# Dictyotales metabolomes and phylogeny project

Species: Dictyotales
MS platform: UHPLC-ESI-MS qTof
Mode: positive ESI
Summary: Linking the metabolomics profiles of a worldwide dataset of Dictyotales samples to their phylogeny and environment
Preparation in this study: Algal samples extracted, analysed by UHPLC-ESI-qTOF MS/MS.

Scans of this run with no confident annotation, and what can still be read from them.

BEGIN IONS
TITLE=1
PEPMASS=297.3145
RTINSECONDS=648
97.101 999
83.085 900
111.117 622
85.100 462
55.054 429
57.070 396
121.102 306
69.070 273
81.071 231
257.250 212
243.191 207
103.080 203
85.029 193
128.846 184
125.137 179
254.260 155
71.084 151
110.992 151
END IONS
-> [M+H]+ of C20H40O; a weak lead is phytol, CC(=CCO)CCCC(C)CCCC(C)CCCC(C)C or something close to it.
Structure candidates for C20H40O [M+H]+, most likely first: phytol, CC(=CCO)CCCC(C)CCCC(C)CCCC(C)C 0.35 | 3,7,11,15-tetramethylhexadec-1-en-1-ol, CC(C)CCCC(C)CCCC(C)CCCC(C)C=CO 0.05 | Isophytol, C=CC(C)(O)CCCC(C)CCCC(C)CCCC(C)C 0.05 | something else 0.55
Assigned peaks: 111.117: C8H15+ | 97.101: C7H13+ | 85.100: C6H13+ | 83.085: C6H11+ | 69.070: C5H9+ | 57.070: C4H9+ | 55.054: C4H7+

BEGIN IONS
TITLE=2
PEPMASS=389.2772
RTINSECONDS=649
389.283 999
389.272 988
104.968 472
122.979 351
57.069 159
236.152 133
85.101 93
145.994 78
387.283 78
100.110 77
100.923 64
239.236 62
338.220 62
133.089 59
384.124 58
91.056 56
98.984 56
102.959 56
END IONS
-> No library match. Formula: undetermined. Small ions: 85.101 C6H13+, 57.069 C4H9+.

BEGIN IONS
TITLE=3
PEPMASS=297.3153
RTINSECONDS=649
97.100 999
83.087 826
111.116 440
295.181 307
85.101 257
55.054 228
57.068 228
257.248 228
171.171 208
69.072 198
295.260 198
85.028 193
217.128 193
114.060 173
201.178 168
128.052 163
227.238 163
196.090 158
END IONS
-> [M+H]+ of C20H40O; a weak lead is phytol, CC(=CCO)CCCC(C)CCCC(C)CCCC(C)C or something close to it.

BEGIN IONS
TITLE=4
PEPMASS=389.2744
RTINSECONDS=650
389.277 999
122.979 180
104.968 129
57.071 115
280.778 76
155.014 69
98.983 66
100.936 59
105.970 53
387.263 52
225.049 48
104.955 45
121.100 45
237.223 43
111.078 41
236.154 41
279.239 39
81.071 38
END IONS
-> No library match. Formula: undetermined. Small ions: 121.100 C9H13+, 57.071 C4H9+.

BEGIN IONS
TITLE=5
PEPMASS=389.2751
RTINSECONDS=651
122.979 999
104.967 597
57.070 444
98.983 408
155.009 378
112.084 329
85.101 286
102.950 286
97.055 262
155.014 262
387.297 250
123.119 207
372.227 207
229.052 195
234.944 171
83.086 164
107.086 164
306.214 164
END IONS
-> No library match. Formula: undetermined. Small ions: 107.086 C8H11+, 85.101 C6H13+, 83.086 C6H11+, 57.070 C4H9+.

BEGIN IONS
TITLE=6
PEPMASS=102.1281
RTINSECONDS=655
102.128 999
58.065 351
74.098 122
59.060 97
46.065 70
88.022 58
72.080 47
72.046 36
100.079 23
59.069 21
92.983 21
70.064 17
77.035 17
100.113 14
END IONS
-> Tentatively Triethylamine, CCN(CC)CC (C6H15N, [M+H]+). Likely class: Organonitrogen compounds. A better scan would help confirm this.
Structure candidates for C6H15N [M+H]+, most likely first: Triethylamine, CCN(CC)CC 0.61 | something else 0.39
Assigned peaks: 102.128: precursor | 72.080: C4H10N+ | 58.065: C3H8N+ | 46.065: C2H8N+

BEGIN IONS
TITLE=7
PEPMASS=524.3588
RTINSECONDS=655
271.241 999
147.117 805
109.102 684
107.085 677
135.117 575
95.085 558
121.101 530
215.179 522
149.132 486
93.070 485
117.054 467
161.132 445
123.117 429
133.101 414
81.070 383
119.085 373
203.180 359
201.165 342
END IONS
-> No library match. Ranked ion formulas (unconfirmed): C29H50NO7+ (96% of fragment height). Under C29H50NO7+: assigned ions: 271.241 C20H31+, 215.179 C16H23+, 203.180 C15H23+, 161.132 C12H17+, 149.132 C11H17+, 147.117 C11H15+, 135.117 C10H15+, 133.101 C10H13+, 123.117 C9H15+, 121.101 C9H13+, 119.085 C9H11+, 117.054 C5H9O3+, 109.102 C8H13+, 107.085 C8H11+, 95.085 C7H11+, 93.070 C7H9+, 81.070 C6H9+.

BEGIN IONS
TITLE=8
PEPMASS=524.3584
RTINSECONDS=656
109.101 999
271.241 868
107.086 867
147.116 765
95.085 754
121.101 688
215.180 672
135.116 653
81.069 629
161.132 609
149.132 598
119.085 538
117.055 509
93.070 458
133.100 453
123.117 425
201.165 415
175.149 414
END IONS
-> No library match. Formula: undetermined. Small ions: 161.132 C12H17+, 149.132 C11H17+, 147.116 C11H15+, 135.116 C10H15+, 133.100 C10H13+, 123.117 C9H15+, 121.101 C9H13+, 119.085 C9H11+, 117.055 C5H9O3+, 109.101 C8H13+, 107.086 C8H11+, 95.085 C7H11+, 93.070 C7H9+, 81.069 C6H9+.

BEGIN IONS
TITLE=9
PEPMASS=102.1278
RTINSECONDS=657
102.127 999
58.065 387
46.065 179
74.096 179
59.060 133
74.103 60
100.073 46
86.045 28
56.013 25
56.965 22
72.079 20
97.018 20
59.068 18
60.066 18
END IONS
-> Tentatively Triethylamine, CCN(CC)CC (C6H15N, [M+H]+). Likely class: Organonitrogen compounds. A better scan would help confirm this.
Structure candidates for C6H15N [M+H]+, most likely first: Triethylamine, CCN(CC)CC 0.60 | something else 0.40
Assigned peaks: 102.127: precursor | 74.096: C4H12N+ | 58.065: C3H8N+ | 46.065: C2H8N+

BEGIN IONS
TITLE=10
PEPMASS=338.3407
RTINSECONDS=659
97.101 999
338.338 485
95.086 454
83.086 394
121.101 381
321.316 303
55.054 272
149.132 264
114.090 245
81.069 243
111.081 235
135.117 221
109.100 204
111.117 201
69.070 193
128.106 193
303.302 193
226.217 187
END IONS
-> Ion C22H44NO+, likely [M+H]+ of C22H43NO; structure open. Likely class: Fatty Acyls.
Assigned peaks: 338.338: precursor | 321.316: C22H41O+ | 303.302: C22H39+ | 149.132: C11H17+ | 135.117: C10H15+ | 128.106: C7H14NO+ | 121.101: C9H13+ | 114.090: C6H12NO+ | 111.117: C8H15+ | 97.101: C7H13+ | 95.086: C7H11+ | 83.086: C6H11+ | 81.069: C6H9+ | 69.070: C5H9+ | 55.054: C4H7+

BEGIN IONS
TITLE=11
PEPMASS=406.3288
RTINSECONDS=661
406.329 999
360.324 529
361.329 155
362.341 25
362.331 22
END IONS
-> Composition C25H44NO3+; not identified further. A better scan would help confirm this.
Structure candidates for C25H43NO3 [M+H]+, most likely first: Minaxolone, CCOC1CC2(C)C(CCC3C4CCC(C(C)=O)C4(C)CC(N(C)C)C32)CC1O 0.08 | 2-amino-3-(4-hexadecoxyphenyl)propanoic acid, CCCCCCCCCCCCCCCCOc1ccc(CC(N)C(=O)O)cc1 0.08 | 2-(hexadecylamino)-3-(4-hydroxyphenyl)propanoic acid, CCCCCCCCCCCCCCCCNC(Cc1ccc(O)cc1)C(=O)O 0.03 | something else 0.81
Assigned peaks: 406.329: precursor | 362.341: C24H44NO+ | 360.324: C24H42NO+

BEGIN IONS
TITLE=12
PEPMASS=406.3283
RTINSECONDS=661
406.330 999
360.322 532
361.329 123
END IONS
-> Tentative composition C25H44NO3+. A better scan would help confirm this.

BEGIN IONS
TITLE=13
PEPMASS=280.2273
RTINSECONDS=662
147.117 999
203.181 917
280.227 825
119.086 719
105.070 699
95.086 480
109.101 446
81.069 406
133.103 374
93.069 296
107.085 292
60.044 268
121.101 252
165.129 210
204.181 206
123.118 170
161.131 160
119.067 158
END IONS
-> Ion C17H30NO2+, likely [M+H]+ of C17H29NO2; structure open.
Assigned peaks: 280.227: precursor | 161.131: C12H17+ | 147.117: C11H15+ | 121.101: C9H13+ | 119.086: C9H11+ | 109.101: C8H13+ | 107.085: C8H11+ | 105.070: C8H9+ | 95.086: C7H11+ | 93.069: C7H9+ | 81.069: C6H9+ | 60.044: C2H6NO+

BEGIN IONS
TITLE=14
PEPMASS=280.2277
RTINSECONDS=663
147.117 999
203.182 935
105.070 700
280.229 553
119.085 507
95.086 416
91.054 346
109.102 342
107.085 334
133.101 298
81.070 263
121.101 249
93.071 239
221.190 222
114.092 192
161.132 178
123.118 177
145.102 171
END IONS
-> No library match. Formula: undetermined. Small ions: 161.132 C12H17+, 147.117 C11H15+, 133.101 C10H13+, 121.101 C9H13+, 119.085 C9H11+, 107.085 C8H11+, 105.070 C8H9+, 95.086 C7H11+, 93.071 C7H9+, 91.054 C7H7+, 81.070 C6H9+. Possible markers: 91.054 (benzyl or tropylium).

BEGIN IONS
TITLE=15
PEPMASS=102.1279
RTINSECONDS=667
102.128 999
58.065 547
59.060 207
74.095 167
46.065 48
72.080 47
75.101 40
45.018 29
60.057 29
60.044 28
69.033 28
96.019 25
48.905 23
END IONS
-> Tentatively Triethylamine, CCN(CC)CC (C6H15N, [M+H]+). Likely class: Organonitrogen compounds. A better scan would help confirm this.
Structure candidates for C6H15N [M+H]+, most likely first: Triethylamine, CCN(CC)CC 0.61 | something else 0.39
Assigned peaks: 102.128: precursor | 74.095: C4H12N+ | 72.080: C4H10N+ | 58.065: C3H8N+ | 46.065: C2H8N+

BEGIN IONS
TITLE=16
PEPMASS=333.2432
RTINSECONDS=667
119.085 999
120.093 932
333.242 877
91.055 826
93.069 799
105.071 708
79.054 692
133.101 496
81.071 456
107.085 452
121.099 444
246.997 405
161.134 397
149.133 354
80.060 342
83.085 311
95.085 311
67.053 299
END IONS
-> Tentative composition C21H33O3+.
Structure candidates for C21H32O3 [M+H]+, most likely first: oxymetholone, CC12CC(=CO)C(=O)CC1CCC1C2CCC2(C)C1CCC2(C)O 0.10 | Alfaxalone, CC(=O)C1CCC2C3CCC4CC(O)CCC4(C)C3C(=O)CC12C 0.05 | 5beta-dihydrodeoxycorticosterone, CC12CCC(=O)CC1CCC1C2CCC2(C)C(C(=O)CO)CCC12 0.04 | something else 0.81
Assigned peaks: 333.242: precursor | 133.101: C10H13+ | 120.093: C9H12+• | 119.085: C9H11+ | 107.085: C8H11+ | 95.085: C7H11+ | 93.069: C7H9+ | 91.055: C7H7+ | 83.085: C6H11+ | 81.071: C6H9+ | 79.054: C6H7+ | 67.053: C5H7+

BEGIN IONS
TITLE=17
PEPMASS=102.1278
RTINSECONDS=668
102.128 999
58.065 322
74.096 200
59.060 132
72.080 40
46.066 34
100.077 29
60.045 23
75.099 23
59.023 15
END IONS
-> Likely Triethylamine, CCN(CC)CC (C6H15N, [M+H]+). Likely class: Organonitrogen compounds.
Structure candidates for C6H15N [M+H]+, most likely first: Triethylamine, CCN(CC)CC 0.82 | something else 0.18
Assigned peaks: 102.128: precursor | 74.096: C4H12N+ | 72.080: C4H10N+ | 58.065: C3H8N+ | 46.066: C2H8N+

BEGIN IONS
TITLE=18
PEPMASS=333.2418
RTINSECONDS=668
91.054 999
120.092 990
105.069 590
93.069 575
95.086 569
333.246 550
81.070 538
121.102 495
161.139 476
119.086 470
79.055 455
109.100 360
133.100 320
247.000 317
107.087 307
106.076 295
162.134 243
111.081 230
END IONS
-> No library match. Ranked ion formulas (unconfirmed): C21H33O3+ (50% of fragment height). Under C21H33O3+: peaks explained: 119.086 C9H11+, 111.081 C7H11O+, 109.100 C8H13+, 105.069 C8H9+, 95.086 C7H11+, 91.054 C7H7+, 81.070 C6H9+.

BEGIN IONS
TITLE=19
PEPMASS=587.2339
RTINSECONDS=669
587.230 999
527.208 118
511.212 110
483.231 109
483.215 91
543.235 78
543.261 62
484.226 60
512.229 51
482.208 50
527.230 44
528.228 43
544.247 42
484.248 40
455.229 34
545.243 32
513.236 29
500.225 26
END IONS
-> Tentative composition C25H40NaO14+. A better scan would help confirm this.

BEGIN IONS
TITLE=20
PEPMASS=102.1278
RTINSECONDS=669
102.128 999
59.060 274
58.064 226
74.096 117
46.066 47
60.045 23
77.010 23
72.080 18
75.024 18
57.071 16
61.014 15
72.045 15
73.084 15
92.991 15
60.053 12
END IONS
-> Composition C6H16N+; not identified further. Likely class: Organonitrogen compounds. A better scan would help confirm this.
Assigned peaks: 102.128: precursor | 74.096: C4H12N+ | 72.080: C4H10N+ | 58.064: C3H8N+ | 57.071: C4H9+

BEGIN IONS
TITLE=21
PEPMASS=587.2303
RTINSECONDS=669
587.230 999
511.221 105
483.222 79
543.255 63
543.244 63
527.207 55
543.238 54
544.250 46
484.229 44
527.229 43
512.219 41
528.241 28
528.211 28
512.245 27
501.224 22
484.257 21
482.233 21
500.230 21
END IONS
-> Tentative composition C25H40NaO14+. A better scan would help confirm this.

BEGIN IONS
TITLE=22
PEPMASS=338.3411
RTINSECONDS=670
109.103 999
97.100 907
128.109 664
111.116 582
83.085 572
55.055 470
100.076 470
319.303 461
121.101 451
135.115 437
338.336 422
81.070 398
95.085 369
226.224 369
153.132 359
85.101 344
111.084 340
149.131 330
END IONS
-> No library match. Formula: undetermined. Small ions: 121.101 C9H13+, 111.116 C8H15+, 100.076 C5H10NO+, 97.100 C7H13+, 95.085 C7H11+, 85.101 C6H13+, 83.085 C6H11+, 81.070 C6H9+, 55.055 C4H7+.

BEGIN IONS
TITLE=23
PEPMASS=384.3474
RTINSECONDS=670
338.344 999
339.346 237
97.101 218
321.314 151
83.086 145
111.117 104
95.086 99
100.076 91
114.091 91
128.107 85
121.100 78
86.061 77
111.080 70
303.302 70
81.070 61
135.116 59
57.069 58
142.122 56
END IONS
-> Composition C23H46NO3+; not identified further.

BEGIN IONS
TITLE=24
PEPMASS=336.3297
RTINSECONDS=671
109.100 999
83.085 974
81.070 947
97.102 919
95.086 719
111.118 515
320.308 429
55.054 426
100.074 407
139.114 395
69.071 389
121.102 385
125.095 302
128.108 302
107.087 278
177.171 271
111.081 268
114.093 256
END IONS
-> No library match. Formula: undetermined. Small ions: 121.102 C9H13+, 111.081 C7H11O+, 97.102 C7H13+, 95.086 C7H11+, 83.085 C6H11+, 81.070 C6H9+, 69.071 C5H9+, 55.054 C4H7+.

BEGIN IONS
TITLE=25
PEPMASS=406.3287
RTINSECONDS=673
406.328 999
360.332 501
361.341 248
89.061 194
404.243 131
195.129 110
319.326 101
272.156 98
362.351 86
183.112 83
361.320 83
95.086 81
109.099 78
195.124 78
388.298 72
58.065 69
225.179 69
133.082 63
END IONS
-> Composition C25H44NO3+; not identified further. A better scan would help confirm this.
